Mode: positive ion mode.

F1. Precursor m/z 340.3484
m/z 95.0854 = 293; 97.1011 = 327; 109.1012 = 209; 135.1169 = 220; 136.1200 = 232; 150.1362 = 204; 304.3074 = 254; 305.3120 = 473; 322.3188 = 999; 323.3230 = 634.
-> Neutral losses: NH3 to 323.3230, H2O + NH3 to 305.3120. Small ions: 135.1169 C10H15+, 109.1012 C8H13+, 97.1011 C7H13+, 95.0854 C7H11+. No formula scored well. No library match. Observed at 37.7 min.

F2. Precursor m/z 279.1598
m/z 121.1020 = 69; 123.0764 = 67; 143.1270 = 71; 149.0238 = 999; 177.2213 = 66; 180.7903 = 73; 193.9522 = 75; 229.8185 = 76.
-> Tentatively Dibutyl phthalate, CCCCOC(=O)c1ccccc1C(=O)OCCCC or a related isomer (C16H22O4, [M+H]+). Observed at 38.3 min.
Candidates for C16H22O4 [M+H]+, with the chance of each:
  Dibutyl phthalate, CCCCOC(=O)c1ccccc1C(=O)OCCCC: 35%
  Diisobutyl phthalate, CC(C)COC(=O)c1ccccc1C(=O)OCC(C)C: 7%
  Octyl hydrogen phthalate, CCCCCCCCOC(=O)c1ccccc1C(=O)O: 4%
  other: 54%
Assigned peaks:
  149.0238 C8H5O3+
  121.1020 C9H13+

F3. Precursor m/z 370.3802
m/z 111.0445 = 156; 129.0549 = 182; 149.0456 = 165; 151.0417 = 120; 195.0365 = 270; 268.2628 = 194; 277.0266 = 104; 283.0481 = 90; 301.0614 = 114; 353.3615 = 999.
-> Small ions: 129.0549 C6H9O3+, 111.0445 C6H7O2+. No formula scored well. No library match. Observed at 38.8 min.

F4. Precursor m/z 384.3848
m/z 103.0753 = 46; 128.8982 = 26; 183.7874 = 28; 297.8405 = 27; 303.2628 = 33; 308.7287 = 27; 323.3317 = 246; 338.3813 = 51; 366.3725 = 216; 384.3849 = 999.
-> Best ion formula, uncertain: C24H50NO2+. This scan alone may not settle the call. Observed at 39.2 min.
Assigned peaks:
  384.3849 precursor
  366.3725 C24H48NO+ (loss of H2O)
  323.3317 C22H43O+ (loss of C2H7NO)
  103.0753 C5H11O2+

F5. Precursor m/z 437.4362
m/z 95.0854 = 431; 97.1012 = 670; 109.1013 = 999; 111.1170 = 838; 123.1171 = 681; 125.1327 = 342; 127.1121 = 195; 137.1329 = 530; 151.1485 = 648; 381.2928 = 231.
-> Ion C29H57O2+, likely [M+H]+ of C29H56O2; structure open. Observed at 39.3 min.
Assigned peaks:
  151.1485 C11H19+
  137.1329 C10H17+
  127.1121 C8H15O+
  125.1327 C9H17+
  123.1171 C9H15+
  111.1170 C8H15+
  109.1013 C8H13+
  97.1012 C7H13+
  95.0854 C7H11+

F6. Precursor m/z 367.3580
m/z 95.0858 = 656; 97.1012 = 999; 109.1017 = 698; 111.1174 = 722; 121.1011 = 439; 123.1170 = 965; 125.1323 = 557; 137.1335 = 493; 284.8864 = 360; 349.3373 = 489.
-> Ion C24H47O2+, likely [M+H]+ of C24H46O2; structure open. Likely class: Fatty Acyls. Observed at 39.5 min.
Assigned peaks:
  137.1335 C10H17+
  125.1323 C9H17+
  123.1170 C9H15+
  121.1011 C9H13+
  111.1174 C8H15+
  109.1017 C8H13+
  97.1012 C7H13+
  95.0858 C7H11+

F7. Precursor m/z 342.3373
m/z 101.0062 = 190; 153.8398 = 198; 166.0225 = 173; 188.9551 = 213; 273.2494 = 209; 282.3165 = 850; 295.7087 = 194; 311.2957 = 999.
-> Neutral losses: CH5N to 311.2957, C2H4O2 to 282.3165. Formula candidates: C21H44NO2+ 0.63. If right, neutral C21H43NO2, [M+H]+. If C21H44NO2+: fragment formulas: 311.2957 C20H39O2+, 282.3165 C19H40N+. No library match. Observed at 39.6 min.

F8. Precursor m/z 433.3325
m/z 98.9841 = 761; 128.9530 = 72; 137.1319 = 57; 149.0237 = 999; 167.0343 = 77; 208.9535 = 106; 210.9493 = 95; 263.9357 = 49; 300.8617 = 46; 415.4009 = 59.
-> Best ion formula, uncertain: C27H45O4+. Observed at 39.6 min.
Candidates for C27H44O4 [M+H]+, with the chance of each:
  2-O-decyl 1-O-nonyl benzene-1,2-dicarboxylate, CCCCCCCCCCOC(=O)c1ccccc1C(=O)OCCCCCCCCC: 16%
  other: 84%
Assigned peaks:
  167.0343 C8H7O4+
  149.0237 C8H5O3+
  137.1319 C10H17+

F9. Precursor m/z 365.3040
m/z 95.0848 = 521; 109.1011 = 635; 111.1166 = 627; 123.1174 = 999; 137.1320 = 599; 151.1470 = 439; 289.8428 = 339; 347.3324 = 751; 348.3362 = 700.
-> Best ion formula, uncertain: C23H41O3+. Observed at 39.7 min.
Assigned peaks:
  137.1320 C10H17+
  123.1174 C9H15+
  111.1166 C8H15+
  109.1011 C8H13+
  95.0848 C7H11+

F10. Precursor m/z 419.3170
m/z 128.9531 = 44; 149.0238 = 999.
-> Ion C26H43O4+, likely [M+H]+ of C26H42O4; structure open. Likely class: Benzene and substituted derivatives. Observed at 39.8 min.
Candidates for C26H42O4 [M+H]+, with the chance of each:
  Diisononyl phthalate, CC(C)CCCCCCOC(=O)c1ccccc1C(=O)OCCCCCCC(C)C: 30%
  Octyl decyl phthalate, CCCCCCCCCCOC(=O)c1ccccc1C(=O)OCCCCCCCC: 4%
  2-O-(5-methylhexyl) 1-O-undecyl benzene-1,2-dicarboxylate, CCCCCCCCCCCOC(=O)c1ccccc1C(=O)OCCCCC(C)C: 3%
  2-O-butan-2-yl 1-O-tetradecyl benzene-1,2-dicarboxylate, CCCCCCCCCCCCCCOC(=O)c1ccccc1C(=O)OC(C)CC: 3%
  1-O-dodecyl 2-O-(4-methylpentyl) benzene-1,2-dicarboxylate, CCCCCCCCCCCCOC(=O)c1ccccc1C(=O)OCCCC(C)C: 3%
  other: 57%
Assigned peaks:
  149.0238 C8H5O3+

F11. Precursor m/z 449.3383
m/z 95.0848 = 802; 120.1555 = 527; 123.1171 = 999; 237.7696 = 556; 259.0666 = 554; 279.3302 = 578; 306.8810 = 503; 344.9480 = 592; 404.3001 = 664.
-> Best ion formula, uncertain: C26H45N2O4+. Observed at 40.1 min.

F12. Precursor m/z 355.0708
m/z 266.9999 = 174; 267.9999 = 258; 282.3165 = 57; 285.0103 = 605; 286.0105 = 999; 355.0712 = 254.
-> Likely siloxane background ion. This scan alone may not settle the call. Observed at 40.1 min.

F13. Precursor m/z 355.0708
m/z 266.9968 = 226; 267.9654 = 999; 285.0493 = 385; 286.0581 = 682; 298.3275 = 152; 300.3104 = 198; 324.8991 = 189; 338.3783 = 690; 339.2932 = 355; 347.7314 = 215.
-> Likely siloxane background ion. This scan alone may not settle the call. Observed at 40.1 min.

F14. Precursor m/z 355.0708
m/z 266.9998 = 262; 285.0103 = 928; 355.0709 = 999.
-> Likely siloxane background ion. Observed at 40.4 min.

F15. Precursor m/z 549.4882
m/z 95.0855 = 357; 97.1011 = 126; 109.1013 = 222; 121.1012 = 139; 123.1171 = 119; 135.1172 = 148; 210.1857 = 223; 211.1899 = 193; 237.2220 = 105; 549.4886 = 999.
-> Ion C35H65O4+, likely [M+H-H2O]+ of C35H66O5; structure open. Likely class: Glycerolipids. Observed at 40.6 min.
Assigned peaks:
  549.4886 precursor
  237.2220 C16H29O+
  135.1172 C10H15+
  123.1171 C9H15+
  121.1012 C9H13+
  109.1013 C8H13+
  97.1011 C7H13+
  95.0855 C7H11+

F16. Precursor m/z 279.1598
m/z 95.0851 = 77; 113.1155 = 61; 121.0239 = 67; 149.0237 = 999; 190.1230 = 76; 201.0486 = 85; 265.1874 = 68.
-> Ion C16H23O4+, likely [M+H]+ of C16H22O4; structure open. Likely class: Benzene and substituted derivatives. Observed at 41.4 min.
Candidates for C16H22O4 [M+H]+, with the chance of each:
  Dibutyl phthalate, CCCCOC(=O)c1ccccc1C(=O)OCCCC: 30%
  Diisobutyl phthalate, CC(C)COC(=O)c1ccccc1C(=O)OCC(C)C: 11%
  MEHP, CCCCC(CC)COC(=O)c1ccccc1C(=O)O: 7%
  Octyl hydrogen phthalate, CCCCCCCCOC(=O)c1ccccc1C(=O)O: 5%
  other: 47%
Assigned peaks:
  149.0237 C8H5O3+
  95.0851 C7H11+

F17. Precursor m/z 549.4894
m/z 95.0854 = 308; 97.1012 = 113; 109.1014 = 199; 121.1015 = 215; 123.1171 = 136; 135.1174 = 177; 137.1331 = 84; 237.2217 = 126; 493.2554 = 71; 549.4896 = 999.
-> Ion C35H65O4+, likely [M+H-H2O]+ of C35H66O5; structure open. Likely class: Glycerolipids. Observed at 41.6 min.
Assigned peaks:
  549.4896 precursor
  237.2217 C16H29O+
  137.1331 C10H17+
  135.1174 C10H15+
  123.1171 C9H15+
  121.1015 C9H13+
  109.1014 C8H13+
  97.1012 C7H13+
  95.0854 C7H11+

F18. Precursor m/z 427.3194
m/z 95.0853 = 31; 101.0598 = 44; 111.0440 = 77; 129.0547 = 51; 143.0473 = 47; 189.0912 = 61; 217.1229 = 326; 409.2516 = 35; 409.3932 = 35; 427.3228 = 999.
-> Small ions: 129.0547 C6H9O3+, 111.0440 C6H7O2+, 101.0598 C5H9O2+, 95.0853 C7H11+. Formula candidates: C26H44NaO3+ 0.42. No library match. Observed at 41.7 min.

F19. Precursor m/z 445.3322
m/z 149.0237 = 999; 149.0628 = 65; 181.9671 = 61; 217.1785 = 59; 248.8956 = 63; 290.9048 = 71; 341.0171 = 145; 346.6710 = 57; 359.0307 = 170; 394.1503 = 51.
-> Likely siloxane background ion. This scan alone may not settle the call. Observed at 42.2 min.

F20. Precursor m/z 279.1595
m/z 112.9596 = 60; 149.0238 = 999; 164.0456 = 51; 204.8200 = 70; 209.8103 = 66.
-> Ion C16H23O4+, likely [M+H]+ of C16H22O4; structure open. Likely class: Benzene and substituted derivatives. Observed at 42.5 min.
Candidates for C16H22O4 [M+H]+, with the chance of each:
  Diisobutyl phthalate, CC(C)COC(=O)c1ccccc1C(=O)OCC(C)C: 30%
  Octyl hydrogen phthalate, CCCCCCCCOC(=O)c1ccccc1C(=O)O: 7%
  Dibutyl phthalate, CCCCOC(=O)c1ccccc1C(=O)OCCCC: 6%
  other: 57%
Assigned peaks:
  149.0238 C8H5O3+

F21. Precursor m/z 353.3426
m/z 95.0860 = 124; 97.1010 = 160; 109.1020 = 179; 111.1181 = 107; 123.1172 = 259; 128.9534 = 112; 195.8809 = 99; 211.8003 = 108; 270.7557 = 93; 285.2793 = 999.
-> The ion is C23H45O2+. This scan alone may not settle the call. Observed at 43.1 min.
Assigned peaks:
  285.2793 C18H37O2+ (loss of C5H8)
  123.1172 C9H15+
  109.1020 C8H13+
  97.1010 C7H13+
  95.0860 C7H11+

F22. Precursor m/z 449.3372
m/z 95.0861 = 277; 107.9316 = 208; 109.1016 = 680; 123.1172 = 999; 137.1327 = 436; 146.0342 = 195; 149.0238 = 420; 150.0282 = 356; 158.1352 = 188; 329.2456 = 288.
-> Best ion formula, uncertain: C26H45N2O4+. This scan alone may not settle the call. Observed at 43.2 min.
Assigned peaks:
  149.0238 C8H5O3+
  137.1327 C10H17+
  123.1172 C9H15+
  109.1016 C8H13+
  95.0861 C7H11+

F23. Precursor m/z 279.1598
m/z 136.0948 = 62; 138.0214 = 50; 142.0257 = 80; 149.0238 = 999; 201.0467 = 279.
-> Ion C16H23O4+, likely [M+H]+ of C16H22O4; structure open. Observed at 43.6 min.
Candidates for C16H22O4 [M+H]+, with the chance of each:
  Diisobutyl phthalate, CC(C)COC(=O)c1ccccc1C(=O)OCC(C)C: 30%
  Dibutyl phthalate, CCCCOC(=O)c1ccccc1C(=O)OCCCC: 8%
  Octyl hydrogen phthalate, CCCCCCCCOC(=O)c1ccccc1C(=O)O: 6%
  MEHP, CCCCC(CC)COC(=O)c1ccccc1C(=O)O: 5%
  other: 51%
Assigned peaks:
  149.0238 C8H5O3+

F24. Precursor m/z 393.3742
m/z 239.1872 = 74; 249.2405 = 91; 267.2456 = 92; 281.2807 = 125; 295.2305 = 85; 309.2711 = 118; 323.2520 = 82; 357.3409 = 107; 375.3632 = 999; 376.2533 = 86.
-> Best ion formula, uncertain: C26H49O2+. Likely class: Fatty Acyls. Observed at 43.7 min.
Assigned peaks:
  375.3632 C26H47O+ (loss of H2O)

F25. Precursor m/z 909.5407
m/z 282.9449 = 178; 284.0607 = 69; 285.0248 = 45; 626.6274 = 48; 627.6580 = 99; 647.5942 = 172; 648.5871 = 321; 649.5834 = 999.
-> Likely the lipid PI 38:5 (C47H81O13P, [M+Na]+). What was isolated is the M+2 isotope of that ion. Observed at 43.9 min.

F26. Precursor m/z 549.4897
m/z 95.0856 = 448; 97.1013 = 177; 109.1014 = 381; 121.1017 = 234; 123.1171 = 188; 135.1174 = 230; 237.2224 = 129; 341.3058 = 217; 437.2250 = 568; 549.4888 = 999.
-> Best ion formula, uncertain: C35H65O4+. This scan alone may not settle the call. Observed at 44.0 min.
Assigned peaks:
  549.4888 precursor
  341.3058 C21H41O3+
  237.2224 C16H29O+
  135.1174 C10H15+
  123.1171 C9H15+
  121.1017 C9H13+
  109.1014 C8H13+
  97.1013 C7H13+
  95.0856 C7H11+

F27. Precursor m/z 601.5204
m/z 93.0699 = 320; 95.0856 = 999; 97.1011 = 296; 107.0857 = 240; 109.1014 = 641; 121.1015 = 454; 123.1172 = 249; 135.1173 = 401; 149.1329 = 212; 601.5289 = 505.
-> Formula candidates: C39H69O4+ 0.90. If right, neutral C39H68O4, [M+H]+. If C39H69O4+: assigned ions: 149.1329 C11H17+, 135.1173 C10H15+, 123.1172 C9H15+, 121.1015 C9H13+, 109.1014 C8H13+, 107.0857 C8H11+, 97.1011 C7H13+, 95.0856 C7H11+, 93.0699 C7H9+. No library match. Observed at 44.2 min.

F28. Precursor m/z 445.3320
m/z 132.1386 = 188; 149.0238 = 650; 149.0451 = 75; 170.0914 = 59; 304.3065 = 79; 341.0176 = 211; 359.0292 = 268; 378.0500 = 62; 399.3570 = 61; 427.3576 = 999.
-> Best ion formula, uncertain: C28H45O4+. Observed at 44.4 min.

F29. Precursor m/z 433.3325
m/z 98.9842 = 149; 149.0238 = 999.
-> Best ion formula, uncertain: C27H45O4+. Observed at 44.8 min.
Candidates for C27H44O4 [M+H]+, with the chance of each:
  2-O-decyl 1-O-nonyl benzene-1,2-dicarboxylate, CCCCCCCCCCOC(=O)c1ccccc1C(=O)OCCCCCCCCC: 16%
  other: 84%
Assigned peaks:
  149.0238 C8H5O3+

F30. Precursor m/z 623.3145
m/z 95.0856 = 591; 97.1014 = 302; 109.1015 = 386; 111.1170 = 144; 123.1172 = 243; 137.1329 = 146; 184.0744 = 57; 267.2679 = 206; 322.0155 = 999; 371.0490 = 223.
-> Small ions: 137.1329 C10H17+, 123.1172 C9H15+, 111.1170 C8H15+, 109.1015 C8H13+, 97.1014 C7H13+, 95.0856 C7H11+. No formula scored well. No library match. Observed at 45.2 min.

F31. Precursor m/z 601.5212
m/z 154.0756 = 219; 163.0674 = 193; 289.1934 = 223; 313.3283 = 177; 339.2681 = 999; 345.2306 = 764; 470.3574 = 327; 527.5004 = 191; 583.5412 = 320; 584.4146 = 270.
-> The ion is C39H69O4+. This scan alone may not settle the call. Much of the strong signal is not assigned to this ion. Observed at 45.3 min.

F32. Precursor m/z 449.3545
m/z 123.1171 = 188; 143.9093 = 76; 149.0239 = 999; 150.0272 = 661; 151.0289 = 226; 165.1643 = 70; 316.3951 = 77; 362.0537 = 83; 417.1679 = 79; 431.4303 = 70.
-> Small ions: 165.1643 C12H21+, 123.1171 C9H15+. No formula scored well. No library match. Observed at 45.3 min.

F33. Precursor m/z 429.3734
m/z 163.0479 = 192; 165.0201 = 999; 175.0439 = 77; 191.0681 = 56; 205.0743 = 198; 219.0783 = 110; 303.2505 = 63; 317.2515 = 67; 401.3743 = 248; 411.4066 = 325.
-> The ion is C29H49O2+. This scan alone may not settle the call. Much of the strong signal is not assigned to this ion. Observed at 46.0 min.

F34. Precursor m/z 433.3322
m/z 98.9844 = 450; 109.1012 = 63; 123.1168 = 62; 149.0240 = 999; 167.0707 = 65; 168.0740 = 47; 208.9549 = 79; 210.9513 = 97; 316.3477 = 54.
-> Best ion formula, uncertain: C27H45O4+. Observed at 46.0 min.
Candidates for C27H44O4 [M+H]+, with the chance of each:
  2-O-decyl 1-O-nonyl benzene-1,2-dicarboxylate, CCCCCCCCCCOC(=O)c1ccccc1C(=O)OCCCCCCCCC: 16%
  other: 84%
Assigned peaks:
  167.0707 C9H11O3+
  149.0240 C8H5O3+
  123.1168 C9H15+
  109.1012 C8H13+

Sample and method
Source: Homo sapiens
Instrument: LTQ Orbitrap Velos
Material: primary lung fibroblasts
Method: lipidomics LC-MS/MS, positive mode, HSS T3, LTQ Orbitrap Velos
Treatment: mock infection (no virus)
Time: 36 h
Title: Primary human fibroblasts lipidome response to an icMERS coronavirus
